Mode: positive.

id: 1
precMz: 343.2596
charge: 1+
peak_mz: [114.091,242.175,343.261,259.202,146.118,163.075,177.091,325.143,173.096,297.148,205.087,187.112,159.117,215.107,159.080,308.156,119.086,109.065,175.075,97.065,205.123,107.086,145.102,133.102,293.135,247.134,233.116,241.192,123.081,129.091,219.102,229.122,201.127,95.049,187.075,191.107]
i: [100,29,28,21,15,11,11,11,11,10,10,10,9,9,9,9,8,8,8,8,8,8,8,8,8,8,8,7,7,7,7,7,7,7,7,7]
C18H35N2O4+; most likely C18H34N2O4 as [M+H]+. No structure assigned. RT 412 s.
Annotated peaks: 95.049: C6H7O+ | 97.065: C6H9O+ | 107.086: C8H11+ | 109.065: C7H9O+ | 114.091: C6H12NO+ | 119.086: C9H11+ | 123.081: C8H11O+ | 129.091: C7H13O2+ | 133.102: C10H13+ | 145.102: C11H13+ | 146.118: C7H16NO2+ | 159.080: C11H11O+ | 159.117: C12H15+ | 163.075: C10H11O2+ | 173.096: C12H13O+ | 175.075: C11H11O2+ | 177.091: C11H13O2+ | 187.075: C12H11O2+ | 187.112: C13H15O+ | 241.192: C13H25N2O2+ | 242.175: C13H24NO3+ | 259.202: C13H27N2O3+ (loss of C5H8O) | 343.261: C18H35N2O4+ precursor

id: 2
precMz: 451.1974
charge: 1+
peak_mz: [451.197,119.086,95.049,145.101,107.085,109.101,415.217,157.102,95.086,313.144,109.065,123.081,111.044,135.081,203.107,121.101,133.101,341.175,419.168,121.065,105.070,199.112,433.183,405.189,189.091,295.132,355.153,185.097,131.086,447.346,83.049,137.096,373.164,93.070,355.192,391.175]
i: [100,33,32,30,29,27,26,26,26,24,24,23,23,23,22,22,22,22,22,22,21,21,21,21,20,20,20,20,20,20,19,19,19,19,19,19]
Best ion formula, uncertain: C23H31O9+. RT 452 s.
Annotated peaks: 83.049: C5H7O+ | 93.070: C7H9+ | 95.049: C6H7O+ | 95.086: C7H11+ | 105.070: C8H9+ | 107.085: C8H11+ | 109.065: C7H9O+ | 109.101: C8H13+ | 111.044: C6H7O2+ | 119.086: C9H11+ | 121.065: C8H9O+ | 121.101: C9H13+ | 123.081: C8H11O+ | 131.086: C10H11+ | 133.101: C10H13+ | 135.081: C9H11O+ | 137.096: C9H13O+ | 145.101: C11H13+ | 157.102: C12H13+ | 185.097: C13H13O+ | 189.091: C12H13O2+ | 199.112: C14H15O+ | 203.107: C13H15O2+ | 313.144: C19H21O4+ | 341.175: C21H25O4+ | 373.164: C21H25O6+ (loss of C2H6O3) | 391.175: C21H27O7+ (loss of C2H4O2) | 451.197: C23H31O9+ precursor

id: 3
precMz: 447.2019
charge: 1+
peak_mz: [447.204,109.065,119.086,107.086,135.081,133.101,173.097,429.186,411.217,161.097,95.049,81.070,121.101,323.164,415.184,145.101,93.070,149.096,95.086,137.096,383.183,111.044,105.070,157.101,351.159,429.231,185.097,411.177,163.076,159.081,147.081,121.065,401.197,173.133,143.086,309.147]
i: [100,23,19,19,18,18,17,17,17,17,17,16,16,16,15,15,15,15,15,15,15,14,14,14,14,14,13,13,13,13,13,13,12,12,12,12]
C24H31O8+; most likely C24H30O8 as [M+H]+. No structure assigned. RT 459 s.
Annotated peaks: 81.070: C6H9+ | 93.070: C7H9+ | 95.049: C6H7O+ | 95.086: C7H11+ | 105.070: C8H9+ | 107.086: C8H11+ | 109.065: C7H9O+ | 111.044: C6H7O2+ | 119.086: C9H11+ | 121.065: C8H9O+ | 121.101: C9H13+ | 133.101: C10H13+ | 135.081: C9H11O+ | 137.096: C9H13O+ | 143.086: C11H11+ | 145.101: C11H13+ | 147.081: C10H11O+ | 149.096: C10H13O+ | 157.101: C12H13+ | 159.081: C11H11O+ | 161.097: C11H13O+ | 163.076: C10H11O2+ | 173.097: C12H13O+ | 173.133: C13H17+ | 185.097: C13H13O+ | 323.164: C21H23O3+ | 351.159: C22H23O4+ (loss of C2H8O4) | 401.197: C23H29O6+ (loss of CH2O2) | 447.204: C24H31O8+ precursor

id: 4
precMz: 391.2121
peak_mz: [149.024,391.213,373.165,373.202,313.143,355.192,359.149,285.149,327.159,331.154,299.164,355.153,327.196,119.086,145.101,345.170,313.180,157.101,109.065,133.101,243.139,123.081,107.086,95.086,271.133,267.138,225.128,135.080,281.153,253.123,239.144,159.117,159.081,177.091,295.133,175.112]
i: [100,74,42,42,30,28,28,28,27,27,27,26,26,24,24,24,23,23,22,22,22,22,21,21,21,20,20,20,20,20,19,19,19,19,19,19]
C22H31O6+; most likely C22H30O6 as [M+H]+. No structure assigned. RT 465 s.
Possible structures for C22H30O6 [M+H]+ (probability): Neoquassin, COC1=CC(C)C2CC3OC(O)CC4C(C)=C(OC)C(=O)C(C2(C)C1=O)C34C: 37% | not listed: 63%
Annotated peaks: 95.086: C7H11+ | 107.086: C8H11+ | 109.065: C7H9O+ | 119.086: C9H11+ | 123.081: C8H11O+ | 133.101: C10H13+ | 135.080: C9H11O+ | 145.101: C11H13+ | 149.024: C8H5O3+ | 157.101: C12H13+ | 159.081: C11H11O+ | 159.117: C12H15+ | 175.112: C12H15O+ | 177.091: C11H13O2+ | 225.128: C16H17O+ | 239.144: C17H19O+ | 243.139: C16H19O2+ | 271.133: C17H19O3+ | 281.153: C19H21O2+ | 285.149: C18H21O3+ | 295.133: C19H19O3+ (loss of C3H12O3) | 299.164: C19H23O3+ (loss of C3H8O3) | 313.143: C19H21O4+ (loss of C3H10O2) | 313.180: C20H25O3+ (loss of C2H6O3) | 327.196: C21H27O3+ (loss of CH2O2 + H2O) | 331.154: C19H23O5+ (loss of C3H8O) | 345.170: C20H25O5+ (loss of C2H6O) | 355.192: C22H27O4+ (loss of 2 H2O) | 373.202: C22H29O5+ (loss of H2O) | 391.213: C22H31O6+ precursor

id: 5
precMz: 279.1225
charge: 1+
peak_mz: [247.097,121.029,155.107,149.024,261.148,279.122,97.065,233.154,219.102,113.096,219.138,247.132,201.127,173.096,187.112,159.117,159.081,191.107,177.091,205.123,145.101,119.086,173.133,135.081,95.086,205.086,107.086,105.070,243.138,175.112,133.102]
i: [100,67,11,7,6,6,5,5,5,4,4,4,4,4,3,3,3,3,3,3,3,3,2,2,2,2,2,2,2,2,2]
C15H19O5+; most likely C15H18O5 as [M+H]+. No structure assigned. RT 490 s.
Annotated peaks: 97.065: C6H9O+ | 113.096: C7H13O+ | 121.029: C7H5O2+ | 149.024: C8H5O3+ | 155.107: C9H15O2+ | 219.102: C13H15O3+ (loss of C2H4O2) | 247.097: C14H15O4+ (loss of CH4O) | 279.122: C15H19O5+ precursor

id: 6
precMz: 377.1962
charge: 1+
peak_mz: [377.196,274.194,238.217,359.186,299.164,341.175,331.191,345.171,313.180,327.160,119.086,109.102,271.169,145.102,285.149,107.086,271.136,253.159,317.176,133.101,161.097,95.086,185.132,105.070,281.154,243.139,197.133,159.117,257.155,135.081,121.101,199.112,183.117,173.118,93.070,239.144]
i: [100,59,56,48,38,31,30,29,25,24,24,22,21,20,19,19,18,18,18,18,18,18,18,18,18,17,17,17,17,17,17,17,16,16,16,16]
C21H29O6+; most likely C21H28O6 as [M+H]+. No structure assigned. Class: Prenol lipids. RT 511 s.
Annotated peaks: 93.070: C7H9+ | 95.086: C7H11+ | 105.070: C8H9+ | 107.086: C8H11+ | 109.102: C8H13+ | 119.086: C9H11+ | 121.101: C9H13+ | 133.101: C10H13+ | 135.081: C9H11O+ | 145.102: C11H13+ | 159.117: C12H15+ | 161.097: C11H13O+ | 173.118: C9H17O3+ | 183.117: C14H15+ | 185.132: C14H17+ | 197.133: C15H17+ | 199.112: C14H15O+ | 239.144: C17H19O+ | 243.139: C16H19O2+ | 253.159: C18H21O+ | 257.155: C17H21O2+ | 274.194: C18H26O2+• | 281.154: C19H21O2+ (loss of C2H8O4) | 285.149: C18H21O3+ (loss of C3H8O3) | 299.164: C19H23O3+ (loss of C2H6O3) | 313.180: C20H25O3+ (loss of CH2O2 + H2O) | 317.176: C19H25O4+ (loss of C2H4O2) | 327.160: C20H23O4+ (loss of CH6O2) | 331.191: C20H27O4+ (loss of CH2O2) | 341.175: C21H25O4+ (loss of 2 H2O) | 345.171: C20H25O5+ (loss of CH4O) | 359.186: C21H27O5+ (loss of H2O) | 377.196: C21H29O6+ precursor

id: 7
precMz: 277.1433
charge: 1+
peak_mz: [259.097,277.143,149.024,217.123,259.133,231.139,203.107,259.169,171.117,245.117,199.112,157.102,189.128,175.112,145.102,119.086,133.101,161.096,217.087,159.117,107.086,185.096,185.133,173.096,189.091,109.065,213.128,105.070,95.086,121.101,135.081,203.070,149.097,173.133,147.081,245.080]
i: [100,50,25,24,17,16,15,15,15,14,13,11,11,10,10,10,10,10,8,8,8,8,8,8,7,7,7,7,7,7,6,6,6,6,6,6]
Composition C16H21O4+; not identified further. RT 512 s.
Annotated peaks: 95.086: C7H11+ | 105.070: C8H9+ | 107.086: C8H11+ | 109.065: C7H9O+ | 119.086: C9H11+ | 121.101: C9H13+ | 133.101: C10H13+ | 135.081: C9H11O+ | 145.102: C11H13+ | 147.081: C10H11O+ | 149.024: C8H5O3+ | 149.097: C10H13O+ | 157.102: C12H13+ | 159.117: C12H15+ | 161.096: C11H13O+ | 171.117: C13H15+ | 173.096: C12H13O+ | 173.133: C13H17+ | 175.112: C12H15O+ | 185.096: C13H13O+ (loss of C3H8O3) | 185.133: C14H17+ (loss of C2H4O4) | 189.091: C12H13O2+ (loss of C4H8O2) | 189.128: C13H17O+ (loss of C3H4O3) | 199.112: C14H15O+ (loss of C2H6O3) | 203.070: C12H11O3+ (loss of C4H10O) | 203.107: C13H15O2+ (loss of C3H6O2) | 213.128: C15H17O+ (loss of CH2O2 + H2O) | 217.123: C14H17O2+ (loss of C2H4O2) | 231.139: C15H19O2+ (loss of CH2O2) | 245.117: C15H17O3+ (loss of CH4O) | 259.133: C16H19O3+ (loss of H2O) | 277.143: C16H21O4+ precursor

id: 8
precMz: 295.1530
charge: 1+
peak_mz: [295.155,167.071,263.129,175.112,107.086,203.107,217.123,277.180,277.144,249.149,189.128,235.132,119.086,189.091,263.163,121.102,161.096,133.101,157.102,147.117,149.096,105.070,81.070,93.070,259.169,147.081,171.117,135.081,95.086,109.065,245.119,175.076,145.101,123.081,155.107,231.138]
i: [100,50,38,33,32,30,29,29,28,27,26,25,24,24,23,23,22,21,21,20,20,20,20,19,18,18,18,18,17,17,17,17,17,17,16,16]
C16H23O5+; most likely C16H22O5 as [M+H]+. No structure assigned. RT 513 s.
Annotated peaks: 81.070: C6H9+ | 93.070: C7H9+ | 95.086: C7H11+ | 105.070: C8H9+ | 107.086: C8H11+ | 109.065: C7H9O+ | 119.086: C9H11+ | 121.102: C9H13+ | 123.081: C8H11O+ | 133.101: C10H13+ | 135.081: C9H11O+ | 145.101: C11H13+ | 147.081: C10H11O+ | 147.117: C11H15+ | 149.096: C10H13O+ | 155.107: C9H15O2+ | 157.102: C12H13+ | 161.096: C11H13O+ | 167.071: C9H11O3+ | 171.117: C13H15+ | 175.076: C11H11O2+ | 175.112: C12H15O+ | 189.091: C12H13O2+ | 189.128: C13H17O+ | 203.107: C13H15O2+ (loss of C3H8O3) | 217.123: C14H17O2+ (loss of C2H6O3) | 231.138: C15H19O2+ (loss of CH2O2 + H2O) | 235.132: C14H19O3+ (loss of C2H4O2) | 249.149: C15H21O3+ (loss of CH2O2) | 263.129: C15H19O4+ (loss of CH4O) | 277.144: C16H21O4+ (loss of H2O) | 295.155: C16H23O5+ precursor

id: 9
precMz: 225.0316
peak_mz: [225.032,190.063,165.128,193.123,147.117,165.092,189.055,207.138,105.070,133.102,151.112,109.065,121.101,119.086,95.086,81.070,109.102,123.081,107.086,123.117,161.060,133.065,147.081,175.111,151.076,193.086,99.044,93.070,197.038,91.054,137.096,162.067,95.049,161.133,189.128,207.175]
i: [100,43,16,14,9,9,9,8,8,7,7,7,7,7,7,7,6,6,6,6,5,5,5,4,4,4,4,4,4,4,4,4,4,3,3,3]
C11H10ClO3+; most likely C11H9ClO3 as [M+H]+. No structure assigned. RT 520 s.

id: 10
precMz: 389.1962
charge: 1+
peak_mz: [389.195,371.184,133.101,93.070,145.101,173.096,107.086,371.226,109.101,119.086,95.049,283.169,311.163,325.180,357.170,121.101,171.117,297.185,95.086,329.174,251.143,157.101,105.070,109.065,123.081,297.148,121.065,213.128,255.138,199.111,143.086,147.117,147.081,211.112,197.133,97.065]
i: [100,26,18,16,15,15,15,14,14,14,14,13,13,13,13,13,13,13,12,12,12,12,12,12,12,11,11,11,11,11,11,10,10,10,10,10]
C22H29O6+; most likely C22H28O6 as [M+H]+. No structure assigned. RT 543 s.
Annotated peaks: 93.070: C7H9+ | 95.049: C6H7O+ | 95.086: C7H11+ | 97.065: C6H9O+ | 105.070: C8H9+ | 107.086: C8H11+ | 109.065: C7H9O+ | 109.101: C8H13+ | 119.086: C9H11+ | 121.065: C8H9O+ | 121.101: C9H13+ | 123.081: C8H11O+ | 133.101: C10H13+ | 143.086: C11H11+ | 145.101: C11H13+ | 147.081: C10H11O+ | 147.117: C11H15+ | 157.101: C12H13+ | 171.117: C13H15+ | 173.096: C12H13O+ | 197.133: C15H17+ | 199.111: C14H15O+ | 211.112: C15H15O+ | 213.128: C15H17O+ | 251.143: C18H19O+ | 255.138: C17H19O2+ | 283.169: C19H23O2+ | 297.185: C20H25O2+ (loss of C2H4O4) | 325.180: C21H25O3+ (loss of CH2O2 + H2O) | 357.170: C21H25O5+ (loss of CH4O) | 389.195: C22H29O6+ precursor

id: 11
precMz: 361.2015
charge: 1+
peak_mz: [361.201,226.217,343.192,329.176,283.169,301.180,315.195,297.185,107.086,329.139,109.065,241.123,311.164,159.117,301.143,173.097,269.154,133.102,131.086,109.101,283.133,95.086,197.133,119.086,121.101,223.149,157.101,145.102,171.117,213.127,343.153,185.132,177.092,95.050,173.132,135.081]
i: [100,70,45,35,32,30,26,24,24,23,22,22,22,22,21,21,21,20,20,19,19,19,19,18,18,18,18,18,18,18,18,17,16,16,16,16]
Composition C21H29O5+; not identified further. RT 545 s.
Annotated peaks: 95.050: C6H7O+ | 95.086: C7H11+ | 107.086: C8H11+ | 109.065: C7H9O+ | 109.101: C8H13+ | 119.086: C9H11+ | 121.101: C9H13+ | 131.086: C10H11+ | 133.102: C10H13+ | 135.081: C9H11O+ | 145.102: C11H13+ | 157.101: C12H13+ | 159.117: C12H15+ | 171.117: C13H15+ | 173.097: C12H13O+ | 173.132: C13H17+ | 177.092: C11H13O2+ | 185.132: C14H17+ | 197.133: C15H17+ | 213.127: C15H17O+ | 223.149: C17H19+ | 241.123: C16H17O2+ | 269.154: C18H21O2+ (loss of C3H8O3) | 283.133: C18H19O3+ (loss of C3H10O2) | 283.169: C19H23O2+ (loss of C2H6O3) | 297.185: C20H25O2+ (loss of CH2O2 + H2O) | 301.143: C18H21O4+ (loss of C3H8O) | 301.180: C19H25O3+ (loss of C2H4O2) | 311.164: C20H23O3+ (loss of CH6O2) | 315.195: C20H27O3+ (loss of CH2O2) | 329.176: C20H25O4+ (loss of CH4O) | 343.192: C21H27O4+ (loss of H2O) | 361.201: C21H29O5+ precursor

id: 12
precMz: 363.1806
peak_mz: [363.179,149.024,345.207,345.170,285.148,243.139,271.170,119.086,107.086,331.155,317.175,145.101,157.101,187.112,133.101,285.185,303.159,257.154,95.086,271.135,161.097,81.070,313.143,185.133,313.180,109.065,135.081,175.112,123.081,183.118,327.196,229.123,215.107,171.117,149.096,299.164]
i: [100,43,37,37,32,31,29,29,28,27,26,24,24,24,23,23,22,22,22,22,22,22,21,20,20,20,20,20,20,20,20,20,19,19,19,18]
C20H27O6+; most likely C20H26O6 as [M+H]+. No structure assigned. RT 551 s.
Annotated peaks: 81.070: C6H9+ | 95.086: C7H11+ | 107.086: C8H11+ | 109.065: C7H9O+ | 119.086: C9H11+ | 123.081: C8H11O+ | 133.101: C10H13+ | 135.081: C9H11O+ | 145.101: C11H13+ | 149.024: C8H5O3+ | 149.096: C10H13O+ | 157.101: C12H13+ | 161.097: C11H13O+ | 171.117: C13H15+ | 175.112: C12H15O+ | 183.118: C14H15+ | 185.133: C14H17+ | 187.112: C13H15O+ | 215.107: C14H15O2+ | 229.123: C15H17O2+ | 257.154: C17H21O2+ | 271.170: C18H23O2+ (loss of C2H4O4) | 285.148: C18H21O3+ (loss of C2H6O3) | 285.185: C19H25O2+ (loss of CH2O4) | 299.164: C19H23O3+ (loss of CH2O2 + H2O) | 303.159: C18H23O4+ (loss of C2H4O2) | 317.175: C19H25O4+ (loss of CH2O2) | 331.155: C19H23O5+ (loss of CH4O) | 345.170: C20H25O5+ (loss of H2O) | 363.179: C20H27O6+ precursor

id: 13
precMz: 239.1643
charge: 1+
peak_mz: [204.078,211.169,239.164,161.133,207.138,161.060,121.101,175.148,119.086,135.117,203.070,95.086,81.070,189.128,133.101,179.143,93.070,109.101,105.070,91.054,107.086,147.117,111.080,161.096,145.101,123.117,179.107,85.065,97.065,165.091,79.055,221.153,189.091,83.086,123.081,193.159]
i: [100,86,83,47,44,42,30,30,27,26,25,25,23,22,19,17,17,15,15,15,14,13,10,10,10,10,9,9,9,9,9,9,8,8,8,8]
Composition C14H23O3+; not identified further. RT 558 s.
Annotated peaks: 79.055: C6H7+ | 81.070: C6H9+ | 83.086: C6H11+ | 85.065: C5H9O+ | 91.054: C7H7+ | 93.070: C7H9+ | 95.086: C7H11+ | 97.065: C6H9O+ | 105.070: C8H9+ | 107.086: C8H11+ | 109.101: C8H13+ | 111.080: C7H11O+ | 119.086: C9H11+ | 121.101: C9H13+ | 123.081: C8H11O+ | 123.117: C9H15+ | 133.101: C10H13+ | 135.117: C10H15+ | 145.101: C11H13+ (loss of C3H10O3) | 147.117: C11H15+ (loss of C3H8O3) | 161.096: C11H13O+ (loss of C3H10O2) | 161.133: C12H17+ (loss of C2H6O3) | 165.091: C10H13O2+ (loss of C4H10O) | 175.148: C13H19+ (loss of CH2O2 + H2O) | 179.107: C11H15O2+ (loss of C3H8O) | 179.143: C12H19O+ (loss of C2H4O2) | 189.128: C13H17O+ (loss of CH6O2) | 193.159: C13H21O+ (loss of CH2O2) | 207.138: C13H19O2+ (loss of CH4O) | 211.169: C13H23O2+ (loss of CO) | 221.153: C14H21O2+ (loss of H2O) | 239.164: C14H23O3+ precursor

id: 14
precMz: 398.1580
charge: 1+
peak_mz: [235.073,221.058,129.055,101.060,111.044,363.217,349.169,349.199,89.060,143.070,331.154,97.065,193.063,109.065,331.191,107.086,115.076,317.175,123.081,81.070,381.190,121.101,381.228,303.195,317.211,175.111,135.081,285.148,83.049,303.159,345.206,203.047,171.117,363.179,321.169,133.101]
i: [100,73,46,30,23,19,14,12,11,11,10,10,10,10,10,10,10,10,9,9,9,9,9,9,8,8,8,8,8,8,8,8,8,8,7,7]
Candidate ion formulas, none certain: C15H29NO9P+ (score 0.52, explains 83%); C20H25NNaO6+ (score 0.13, explains 83%). Assuming C15H29NO9P+: main product ions: 285.148 C11H26O6P+, 235.073 C9H16O5P+, 221.058 C8H14O5P+, 203.047 C8H12O4P+, 193.063 C7H14O4P+, 175.111 C12H15O+, 171.117 C13H15+, 143.070 C7H11O3+, 135.081 C9H11O+, 133.101 C10H13+, 129.055 C6H9O3+, 123.081 C8H11O+, 121.101 C9H13+, 115.076 C6H11O2+, 111.044 C6H7O2+, 109.065 C7H9O+, 107.086 C8H11+, 101.060 C5H9O2+, 97.065 C6H9O+, 89.060 C4H9O2+, 83.049 C5H7O+, 81.070 C6H9+. RT 561 s.

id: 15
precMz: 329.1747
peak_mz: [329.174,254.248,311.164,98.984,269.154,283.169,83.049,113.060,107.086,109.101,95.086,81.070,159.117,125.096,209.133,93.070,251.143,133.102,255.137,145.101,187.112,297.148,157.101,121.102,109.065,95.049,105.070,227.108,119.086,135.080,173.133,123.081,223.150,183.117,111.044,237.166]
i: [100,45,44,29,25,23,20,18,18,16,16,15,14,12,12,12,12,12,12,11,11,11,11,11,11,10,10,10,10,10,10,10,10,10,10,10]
Composition C20H25O4+; not identified further. RT 569 s.
Annotated peaks: 81.070: C6H9+ | 83.049: C5H7O+ | 93.070: C7H9+ | 95.049: C6H7O+ | 95.086: C7H11+ | 105.070: C8H9+ | 107.086: C8H11+ | 109.065: C7H9O+ | 109.101: C8H13+ | 111.044: C6H7O2+ | 113.060: C6H9O2+ | 119.086: C9H11+ | 121.102: C9H13+ | 123.081: C8H11O+ | 125.096: C8H13O+ | 133.102: C10H13+ | 135.080: C9H11O+ | 145.101: C11H13+ | 157.101: C12H13+ | 159.117: C12H15+ | 173.133: C13H17+ | 183.117: C14H15+ | 187.112: C13H15O+ | 209.133: C16H17+ | 227.108: C15H15O2+ | 251.143: C18H19O+ (loss of C2H6O3) | 269.154: C18H21O2+ (loss of C2H4O2) | 283.169: C19H23O2+ (loss of CH2O2) | 297.148: C19H21O3+ (loss of CH4O) | 311.164: C20H23O3+ (loss of H2O) | 329.174: C20H25O4+ precursor

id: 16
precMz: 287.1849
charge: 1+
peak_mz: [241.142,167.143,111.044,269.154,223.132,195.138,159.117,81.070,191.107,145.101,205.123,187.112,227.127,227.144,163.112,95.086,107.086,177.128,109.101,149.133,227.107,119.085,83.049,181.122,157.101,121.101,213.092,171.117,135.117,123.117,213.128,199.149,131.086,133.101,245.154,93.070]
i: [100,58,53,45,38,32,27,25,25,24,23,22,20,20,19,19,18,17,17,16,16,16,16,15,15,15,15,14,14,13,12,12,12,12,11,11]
C15H27O5+; most likely C15H26O5 as [M+H]+. No structure assigned. RT 583 s.
Annotated peaks: 81.070: C6H9+ | 83.049: C5H7O+ | 93.070: C7H9+ | 95.086: C7H11+ | 107.086: C8H11+ | 109.101: C8H13+ | 111.044: C6H7O2+ | 119.085: C9H11+ | 121.101: C9H13+ | 123.117: C9H15+ | 131.086: C10H11+ | 133.101: C10H13+ | 135.117: C10H15+ | 145.101: C11H13+ | 149.133: C11H17+ | 157.101: C12H13+ | 159.117: C12H15+ | 167.143: C11H19O+ | 171.117: C13H15+ | 177.128: C12H17O+ | 181.122: C11H17O2+ | 187.112: C13H15O+ | 191.107: C12H15O2+ (loss of C3H12O3) | 195.138: C12H19O2+ (loss of C3H8O3) | 205.123: C13H17O2+ (loss of C2H10O3) | 223.132: C13H19O3+ (loss of C2H8O2) | 227.127: C12H19O4+ (loss of C3H8O)

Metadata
Source given for the study: environmental samples
Instrument: Q-Exactive
Study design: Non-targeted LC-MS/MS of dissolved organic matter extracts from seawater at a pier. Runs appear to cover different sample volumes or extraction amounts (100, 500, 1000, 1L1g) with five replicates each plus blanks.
Preparation in this study: Dissolved organic matter extracts analysed by untargeted LC-MS/MS on a Q-Exactive instrument.
Sample: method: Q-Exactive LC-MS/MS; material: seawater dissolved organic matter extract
Title: DOM Scripps Pier - 02162016
